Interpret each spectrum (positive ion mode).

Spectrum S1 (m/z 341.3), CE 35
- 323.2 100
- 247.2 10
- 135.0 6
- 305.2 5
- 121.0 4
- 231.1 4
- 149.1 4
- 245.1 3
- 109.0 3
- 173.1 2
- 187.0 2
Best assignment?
Ion formula probably C23H33O2+. This spectrum alone may not be enough to confirm it. Elutes at 5147 s.

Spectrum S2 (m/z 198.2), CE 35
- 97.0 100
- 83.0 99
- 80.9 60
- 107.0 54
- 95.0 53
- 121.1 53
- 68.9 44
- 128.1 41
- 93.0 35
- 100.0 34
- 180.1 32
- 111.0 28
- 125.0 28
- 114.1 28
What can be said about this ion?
Ion formula probably C12H24NO+. This spectrum alone may not be enough to confirm it. Elutes at 5104 s.

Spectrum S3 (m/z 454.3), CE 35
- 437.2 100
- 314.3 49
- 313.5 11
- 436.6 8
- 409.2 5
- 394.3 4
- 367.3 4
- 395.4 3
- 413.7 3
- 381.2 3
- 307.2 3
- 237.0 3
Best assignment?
Ion formula probably C21H45NO7P+. This spectrum alone may not be enough to confirm it. Elutes at 5047 s.

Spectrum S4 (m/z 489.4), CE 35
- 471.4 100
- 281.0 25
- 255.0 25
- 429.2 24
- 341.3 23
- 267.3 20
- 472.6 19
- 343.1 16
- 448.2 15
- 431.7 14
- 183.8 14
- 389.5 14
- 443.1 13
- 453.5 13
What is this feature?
Ion formula probably C30H49O5+. This spectrum alone may not be enough to confirm it. Elutes at 5048 s.

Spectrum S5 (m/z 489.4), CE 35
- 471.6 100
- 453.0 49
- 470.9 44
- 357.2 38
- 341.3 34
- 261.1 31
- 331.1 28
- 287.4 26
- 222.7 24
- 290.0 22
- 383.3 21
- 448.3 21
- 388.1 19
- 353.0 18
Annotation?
Ion formula probably C30H49O5+. This spectrum alone may not be enough to confirm it. Elutes at 5054 s.

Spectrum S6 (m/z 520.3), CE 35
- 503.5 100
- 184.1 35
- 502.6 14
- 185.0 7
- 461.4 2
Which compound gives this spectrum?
Ion formula probably C26H51NO7P+. This spectrum alone may not be enough to confirm it. Elutes at 5047 s.

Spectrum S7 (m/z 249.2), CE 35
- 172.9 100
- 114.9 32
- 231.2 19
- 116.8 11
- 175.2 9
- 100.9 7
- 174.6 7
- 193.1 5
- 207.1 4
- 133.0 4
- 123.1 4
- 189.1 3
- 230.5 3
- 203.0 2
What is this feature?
Ion formula probably C13H29O4+. This spectrum alone may not be enough to confirm it. Elutes at 5048 s.

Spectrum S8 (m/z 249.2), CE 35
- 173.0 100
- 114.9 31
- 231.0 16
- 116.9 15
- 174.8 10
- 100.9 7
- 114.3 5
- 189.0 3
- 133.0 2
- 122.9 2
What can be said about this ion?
Ion formula probably C13H29O4+. This spectrum alone may not be enough to confirm it. Elutes at 5078 s.

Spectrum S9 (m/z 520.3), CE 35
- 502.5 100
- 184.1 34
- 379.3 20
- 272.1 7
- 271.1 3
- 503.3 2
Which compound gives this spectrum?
Ion formula probably C26H51NO7P+. This spectrum alone may not be enough to confirm it. Elutes at 5096 s.

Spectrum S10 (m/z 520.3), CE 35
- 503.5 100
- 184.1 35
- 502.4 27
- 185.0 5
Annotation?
Ion formula probably C26H51NO7P+. This spectrum alone may not be enough to confirm it. Elutes at 5042 s.

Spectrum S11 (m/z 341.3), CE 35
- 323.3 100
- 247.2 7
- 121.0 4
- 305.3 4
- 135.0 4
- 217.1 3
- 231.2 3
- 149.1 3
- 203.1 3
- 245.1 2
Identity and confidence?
Ion formula probably C23H33O2+. This spectrum alone may not be enough to confirm it. Elutes at 5051 s.

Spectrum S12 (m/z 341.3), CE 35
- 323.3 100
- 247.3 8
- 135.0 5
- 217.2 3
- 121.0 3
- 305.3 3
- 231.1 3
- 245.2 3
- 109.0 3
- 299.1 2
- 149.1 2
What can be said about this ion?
Ion formula probably C23H33O2+. This spectrum alone may not be enough to confirm it. Elutes at 5088 s.

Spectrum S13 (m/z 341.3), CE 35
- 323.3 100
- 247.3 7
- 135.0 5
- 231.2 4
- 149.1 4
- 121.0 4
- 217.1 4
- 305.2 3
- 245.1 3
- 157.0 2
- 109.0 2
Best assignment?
Ion formula probably C23H33O2+. This spectrum alone may not be enough to confirm it. Elutes at 5080 s.

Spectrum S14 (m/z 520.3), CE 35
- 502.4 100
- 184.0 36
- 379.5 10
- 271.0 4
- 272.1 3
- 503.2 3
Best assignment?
Ion formula probably C26H51NO7P+. This spectrum alone may not be enough to confirm it. Elutes at 5070 s.

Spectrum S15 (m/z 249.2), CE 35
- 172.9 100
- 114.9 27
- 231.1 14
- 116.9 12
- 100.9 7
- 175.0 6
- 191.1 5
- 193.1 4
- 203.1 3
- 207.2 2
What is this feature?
Ion formula probably C13H29O4+. This spectrum alone may not be enough to confirm it. Elutes at 5101 s.

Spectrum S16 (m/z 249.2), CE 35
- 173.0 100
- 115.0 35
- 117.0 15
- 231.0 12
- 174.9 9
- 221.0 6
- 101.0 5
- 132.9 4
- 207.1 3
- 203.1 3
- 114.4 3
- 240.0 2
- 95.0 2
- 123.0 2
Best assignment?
Ion formula probably C13H29O4+. This spectrum alone may not be enough to confirm it. Elutes at 5038 s.

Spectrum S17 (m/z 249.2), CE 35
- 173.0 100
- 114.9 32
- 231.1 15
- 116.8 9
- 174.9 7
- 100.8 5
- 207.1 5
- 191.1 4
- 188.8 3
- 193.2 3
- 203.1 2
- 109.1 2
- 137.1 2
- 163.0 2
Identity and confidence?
Ion formula probably C13H29O4+. This spectrum alone may not be enough to confirm it. Elutes at 5133 s.

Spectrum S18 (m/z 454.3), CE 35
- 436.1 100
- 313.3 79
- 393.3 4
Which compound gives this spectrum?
Ion formula probably C21H45NO7P+. This spectrum alone may not be enough to confirm it. Elutes at 5047 s.

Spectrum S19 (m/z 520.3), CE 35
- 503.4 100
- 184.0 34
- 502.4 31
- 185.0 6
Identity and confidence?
Ion formula probably C26H51NO7P+. This spectrum alone may not be enough to confirm it. Elutes at 5037 s.

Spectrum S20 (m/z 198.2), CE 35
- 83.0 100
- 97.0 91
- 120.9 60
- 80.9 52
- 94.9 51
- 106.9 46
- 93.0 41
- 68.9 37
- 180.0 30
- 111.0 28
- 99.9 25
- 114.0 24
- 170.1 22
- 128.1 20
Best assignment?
Ion formula probably C12H24NO+. This spectrum alone may not be enough to confirm it. Elutes at 5084 s.

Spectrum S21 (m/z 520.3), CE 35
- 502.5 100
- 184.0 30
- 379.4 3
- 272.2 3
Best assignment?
Ion formula probably C26H51NO7P+. This spectrum alone may not be enough to confirm it. Elutes at 5067 s.

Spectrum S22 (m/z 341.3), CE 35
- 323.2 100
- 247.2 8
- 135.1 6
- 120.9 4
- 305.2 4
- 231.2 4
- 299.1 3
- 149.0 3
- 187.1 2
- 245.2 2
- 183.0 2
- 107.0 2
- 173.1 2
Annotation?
Ion formula probably C23H33O2+. This spectrum alone may not be enough to confirm it. Elutes at 5117 s.

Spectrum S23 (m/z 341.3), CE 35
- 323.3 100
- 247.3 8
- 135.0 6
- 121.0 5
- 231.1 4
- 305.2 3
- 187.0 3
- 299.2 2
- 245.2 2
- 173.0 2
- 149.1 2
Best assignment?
Ion formula probably C23H33O2+. This spectrum alone may not be enough to confirm it. Elutes at 5113 s.

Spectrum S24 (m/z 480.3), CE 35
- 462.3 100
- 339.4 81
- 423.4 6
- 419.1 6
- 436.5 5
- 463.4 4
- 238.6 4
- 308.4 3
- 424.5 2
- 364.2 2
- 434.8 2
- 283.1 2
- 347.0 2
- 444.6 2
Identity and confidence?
Ion formula probably C23H47NO7P+. This spectrum alone may not be enough to confirm it. Elutes at 5151 s.

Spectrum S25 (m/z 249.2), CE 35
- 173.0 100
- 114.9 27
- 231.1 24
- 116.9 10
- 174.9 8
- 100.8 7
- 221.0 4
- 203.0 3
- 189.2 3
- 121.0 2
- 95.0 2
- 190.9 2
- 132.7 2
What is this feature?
Ion formula probably C13H29O4+. This spectrum alone may not be enough to confirm it. Elutes at 5106 s.

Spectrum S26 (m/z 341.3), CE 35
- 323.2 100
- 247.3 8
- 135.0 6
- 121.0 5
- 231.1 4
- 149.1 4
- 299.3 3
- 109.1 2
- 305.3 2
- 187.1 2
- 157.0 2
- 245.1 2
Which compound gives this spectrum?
Ion formula probably C23H33O2+. This spectrum alone may not be enough to confirm it. Elutes at 5143 s.

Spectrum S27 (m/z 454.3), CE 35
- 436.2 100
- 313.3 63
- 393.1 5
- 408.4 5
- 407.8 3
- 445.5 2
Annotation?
Ion formula probably C21H45NO7P+. This spectrum alone may not be enough to confirm it. Elutes at 5051 s.

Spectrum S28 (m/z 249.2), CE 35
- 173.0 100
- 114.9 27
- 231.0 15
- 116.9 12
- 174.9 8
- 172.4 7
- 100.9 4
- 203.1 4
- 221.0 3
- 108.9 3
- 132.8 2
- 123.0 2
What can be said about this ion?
Ion formula probably C13H29O4+. This spectrum alone may not be enough to confirm it. Elutes at 5129 s.

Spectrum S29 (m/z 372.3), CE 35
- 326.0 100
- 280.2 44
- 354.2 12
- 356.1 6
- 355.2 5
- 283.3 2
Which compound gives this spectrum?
Ion formula probably C20H38NO5+. This spectrum alone may not be enough to confirm it. Elutes at 5110 s.

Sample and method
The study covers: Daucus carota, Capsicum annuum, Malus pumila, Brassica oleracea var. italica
MS platform: LTQ-FT (Thermo Fisher Scientific)
Sample: isolate: KDRI2022_SE62_KP015; tissue: fruit; organism: Fragaria x ananassa
Project: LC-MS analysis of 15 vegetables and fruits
